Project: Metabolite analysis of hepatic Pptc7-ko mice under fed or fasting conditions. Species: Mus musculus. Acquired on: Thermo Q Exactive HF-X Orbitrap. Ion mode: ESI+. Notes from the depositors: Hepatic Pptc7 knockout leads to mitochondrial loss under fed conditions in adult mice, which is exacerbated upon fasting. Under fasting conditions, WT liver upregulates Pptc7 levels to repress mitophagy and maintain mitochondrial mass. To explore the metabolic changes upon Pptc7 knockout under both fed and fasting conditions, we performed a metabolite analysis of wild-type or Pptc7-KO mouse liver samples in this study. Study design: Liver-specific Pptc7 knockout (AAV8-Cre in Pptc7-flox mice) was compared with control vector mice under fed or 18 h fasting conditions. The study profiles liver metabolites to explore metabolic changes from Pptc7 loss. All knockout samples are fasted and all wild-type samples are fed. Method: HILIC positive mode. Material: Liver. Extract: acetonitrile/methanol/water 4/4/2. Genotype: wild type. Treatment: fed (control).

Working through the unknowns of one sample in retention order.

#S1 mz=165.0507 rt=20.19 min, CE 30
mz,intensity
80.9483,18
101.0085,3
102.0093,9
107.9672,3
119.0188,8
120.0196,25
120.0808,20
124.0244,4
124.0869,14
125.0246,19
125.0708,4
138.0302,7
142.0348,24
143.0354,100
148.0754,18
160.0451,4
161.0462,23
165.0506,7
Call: Likely magnesium adduct ion: MgC6H9N2O2+. This scan alone may not settle the call.

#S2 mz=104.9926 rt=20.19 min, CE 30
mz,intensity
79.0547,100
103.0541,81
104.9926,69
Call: Best ion formula, uncertain: CHN2O4+. Possibly formed in the source.

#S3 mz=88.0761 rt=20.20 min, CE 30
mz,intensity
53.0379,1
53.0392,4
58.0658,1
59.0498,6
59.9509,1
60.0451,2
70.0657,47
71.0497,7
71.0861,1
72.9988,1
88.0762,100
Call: Precursor loses NH3 to 71.0497, H2O to 70.0657.

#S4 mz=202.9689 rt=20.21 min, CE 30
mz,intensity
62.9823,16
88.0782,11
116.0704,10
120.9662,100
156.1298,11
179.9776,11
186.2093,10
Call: Likely salt cluster ion: C2H6O6PNa2+. This scan alone may not settle the call.

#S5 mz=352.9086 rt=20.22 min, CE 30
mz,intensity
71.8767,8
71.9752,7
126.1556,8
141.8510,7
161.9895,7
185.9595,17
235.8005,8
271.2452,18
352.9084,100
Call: Reads as inorganic or metal-containing ion.

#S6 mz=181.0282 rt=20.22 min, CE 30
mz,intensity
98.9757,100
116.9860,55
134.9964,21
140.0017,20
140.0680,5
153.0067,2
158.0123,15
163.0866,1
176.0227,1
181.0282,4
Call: Likely calcium adduct ion: CaC6H9N2O2+.

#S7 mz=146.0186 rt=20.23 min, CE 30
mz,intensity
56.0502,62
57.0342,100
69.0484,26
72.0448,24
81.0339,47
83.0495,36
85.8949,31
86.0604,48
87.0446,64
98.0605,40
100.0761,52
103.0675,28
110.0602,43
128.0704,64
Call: Not annotated.

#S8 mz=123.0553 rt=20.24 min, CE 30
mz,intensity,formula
78.0343,1,C5H4N+
80.0500,14,C5H6N+
96.0448,5,C5H6NO+
106.0291,1,C6H4NO+
123.0555,100,C6H7N2O+ (precursor)
Call: [M+H]+ of C6H6N2O; best candidate, uncertain: Nicotinamide, NC(=O)c1cccnc1. Class: Pyridines and derivatives.
Candidates for C6H6N2O [M+H]+, with the chance of each: Nicotinamide, NC(=O)c1cccnc1 (0.65); not listed (0.35)

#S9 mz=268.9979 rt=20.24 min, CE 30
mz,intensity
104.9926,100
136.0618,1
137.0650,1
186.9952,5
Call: Likely salt cluster ion: C6H9O6Na4+.

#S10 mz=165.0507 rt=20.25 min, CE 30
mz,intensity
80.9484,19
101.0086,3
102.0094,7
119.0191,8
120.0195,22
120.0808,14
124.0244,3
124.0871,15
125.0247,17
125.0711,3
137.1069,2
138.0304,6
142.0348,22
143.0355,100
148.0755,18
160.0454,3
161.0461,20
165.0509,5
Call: Likely magnesium adduct ion: MgC6H9N2O2+. This scan alone may not settle the call.

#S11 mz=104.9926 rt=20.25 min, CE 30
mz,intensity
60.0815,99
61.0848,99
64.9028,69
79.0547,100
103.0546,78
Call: Best ion formula, uncertain: CHN2O4+. Possibly formed in the source.

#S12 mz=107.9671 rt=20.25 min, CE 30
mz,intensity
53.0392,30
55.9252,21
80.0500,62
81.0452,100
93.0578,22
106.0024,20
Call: Not annotated.

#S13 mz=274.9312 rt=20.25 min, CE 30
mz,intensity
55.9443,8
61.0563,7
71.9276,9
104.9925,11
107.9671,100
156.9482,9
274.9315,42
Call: Reads as inorganic or metal-containing ion. This scan alone may not settle the call.

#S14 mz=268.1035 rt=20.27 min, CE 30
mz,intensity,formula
104.9927,2,
136.0617,100,C5H6N5+
154.0728,1,
268.1041,6,C10H14N5O4+ (precursor)
Call: [M+H]+ of C10H13N5O4; a weak lead is Adenosine, Nc1ncnc2c1ncn2C1OC(CO)C(O)C1O or something close to it.
Candidates for C10H13N5O4 [M+H]+, with the chance of each: 2-(hydroxymethyl)-5-(2-imino-1H-purin-9-yl)oxolane-3,4-diol, N=c1nc2c(c[nH]1)ncn2C1OC(CO)C(O)C1O (0.12); Adenosine, Nc1ncnc2c1ncn2C1OC(CO)C(O)C1O (0.08); 2-(6-aminopurin-9-yl)-5-methoxyoxolane-3,4-diol, COC1OC(n2cnc3c(N)ncnc32)C(O)C1O (0.04); not listed (0.76)

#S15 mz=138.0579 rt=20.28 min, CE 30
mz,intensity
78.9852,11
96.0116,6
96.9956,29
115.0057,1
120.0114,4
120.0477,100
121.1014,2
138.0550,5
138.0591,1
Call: Tentative formulas, best first: C4H12NO2S+ (score 0.82, explains 62%). The first would be C4H11NO2S as [M+H]+. Assuming C4H12NO2S+: assigned ions: 120.0477 C4H10NOS+, 96.0116 CH6NO2S+, 78.9852 CH3O2S+. Precursor loses H2O to 120.0477, C3H9N to 78.9852.

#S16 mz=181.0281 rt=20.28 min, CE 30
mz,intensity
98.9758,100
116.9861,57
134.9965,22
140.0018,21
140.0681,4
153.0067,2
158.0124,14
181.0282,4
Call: Likely calcium adduct ion: CaC6H9N2O2+.

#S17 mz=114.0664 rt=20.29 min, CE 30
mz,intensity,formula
56.0500,1,C3H6N+
68.0500,1,
69.0704,1,
72.0449,2,C3H6NO+
72.0814,1,
79.0548,1,
83.0860,1,
86.0605,2,
86.0718,12,C3H8N3+
96.0812,1,
97.0649,1,
97.0765,1,
104.0819,1,
114.0664,100,C4H8N3O+ (precursor)
Call: [M+H]+ of C4H7N3O; a weak lead is Creatinine, CN1CC(=O)NC1=N or something close to it. Class: Carboxylic acids and derivatives.
Candidates, with the chance of each: Creatinine, CN1CC(=O)NC1=N as [M+H]+ (0.37); Creatine, CN(CC(=O)O)C(=N)N as [M+H-H2O]+ (0.07); not listed (0.56)

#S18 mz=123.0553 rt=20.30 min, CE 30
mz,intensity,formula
78.0343,1,C5H4N+
80.0500,12,C5H6N+
96.0448,4,C5H6NO+
106.0291,1,C6H4NO+
123.0555,100,C6H7N2O+ (precursor)
Call: [M+H]+ of C6H6N2O; best candidate, uncertain: Nicotinamide, NC(=O)c1cccnc1. Class: Pyridines and derivatives.
Candidates for C6H6N2O [M+H]+, with the chance of each: Nicotinamide, NC(=O)c1cccnc1 (0.65); not listed (0.35)

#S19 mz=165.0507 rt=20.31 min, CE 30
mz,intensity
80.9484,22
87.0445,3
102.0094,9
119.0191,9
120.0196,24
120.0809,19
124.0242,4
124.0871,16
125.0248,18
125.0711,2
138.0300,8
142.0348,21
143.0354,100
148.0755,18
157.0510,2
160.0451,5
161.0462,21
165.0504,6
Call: Likely magnesium adduct ion: MgC6H9N2O2+. This scan alone may not settle the call.

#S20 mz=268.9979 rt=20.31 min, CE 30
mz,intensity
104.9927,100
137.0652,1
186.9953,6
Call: Likely salt cluster ion: C6H9O6Na4+.

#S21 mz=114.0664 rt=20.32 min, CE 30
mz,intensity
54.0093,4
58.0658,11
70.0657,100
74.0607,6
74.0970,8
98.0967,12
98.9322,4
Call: Ion formula C4H8N3O+; adduct and structure open. This scan alone may not settle the call.

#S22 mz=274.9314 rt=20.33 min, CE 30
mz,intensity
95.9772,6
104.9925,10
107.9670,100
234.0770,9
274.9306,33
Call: Reads as inorganic or metal-containing ion. This scan alone may not settle the call.

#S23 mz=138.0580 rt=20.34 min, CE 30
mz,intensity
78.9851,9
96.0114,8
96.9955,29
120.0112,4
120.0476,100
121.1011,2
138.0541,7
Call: Tentative formulas, best first: C4H12NO2S+ (score 0.83, explains 64%). The first would be C4H11NO2S as [M+H]+. Assuming C4H12NO2S+: peaks explained: 120.0476 C4H10NOS+, 96.0114 CH6NO2S+, 78.9851 CH3O2S+. Precursor loses H2O to 120.0476.

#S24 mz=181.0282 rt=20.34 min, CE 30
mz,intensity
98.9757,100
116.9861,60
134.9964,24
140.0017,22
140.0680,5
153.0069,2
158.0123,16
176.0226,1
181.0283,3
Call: Likely calcium adduct ion: CaC6H9N2O2+.

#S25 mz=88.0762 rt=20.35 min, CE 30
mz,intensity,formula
53.0392,3,C4H5+
59.0498,5,C3H7O+
60.0450,3,C2H6NO+
70.0657,45,C4H8N+
71.0497,7,C4H7O+
72.9987,2,
88.0761,100,C4H10NO+ (precursor)
Call: C4H10NO+; most likely C4H9NO as [M+H]+. No structure assigned.
Candidates for C4H9NO [M+H]+, with the chance of each: 3-aminobut-3-en-2-ol, C=C(N)C(C)O (0.12); 1-aminobut-3-en-1-ol, C=CCC(N)O (0.04); 2-methylazetidin-2-ol, CC1(O)CCN1 (0.04); not listed (0.80)
